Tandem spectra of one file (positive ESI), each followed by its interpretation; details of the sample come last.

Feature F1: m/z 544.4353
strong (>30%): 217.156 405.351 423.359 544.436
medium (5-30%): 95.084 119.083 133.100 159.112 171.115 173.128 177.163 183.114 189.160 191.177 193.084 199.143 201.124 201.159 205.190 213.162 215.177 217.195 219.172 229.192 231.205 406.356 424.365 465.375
Ion formula probably C34H58NO4+. A better scan would help confirm this. Much of the strong signal is not assigned to this ion. Observed at 520 s.

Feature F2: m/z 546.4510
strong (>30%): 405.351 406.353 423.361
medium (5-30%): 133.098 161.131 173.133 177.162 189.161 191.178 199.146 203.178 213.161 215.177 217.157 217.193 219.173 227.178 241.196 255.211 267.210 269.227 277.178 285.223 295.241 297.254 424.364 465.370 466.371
Likely formula C34H56O4 ([M+NH4]+, ion C34H60NO4+). Much of the strong signal is not assigned to this ion. Observed at 519 s.

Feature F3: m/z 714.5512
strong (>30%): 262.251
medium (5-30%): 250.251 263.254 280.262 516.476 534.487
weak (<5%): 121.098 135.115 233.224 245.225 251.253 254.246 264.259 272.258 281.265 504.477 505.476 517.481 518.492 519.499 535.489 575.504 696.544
Ion formula probably C40H76NO9+. A better scan would help confirm this. Observed at 519 s.

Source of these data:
Species: Atta texana
Instrument: maXis
This injection: setting: fungus garden layer A; material: fungus garden; extract: dichloromethane-methanol (2:1); method: C18 reversed phase LC, maXis Q-TOF, ESI positive
Title: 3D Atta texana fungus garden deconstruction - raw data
Tags: Atta texana, Fungus-growing Atta texana
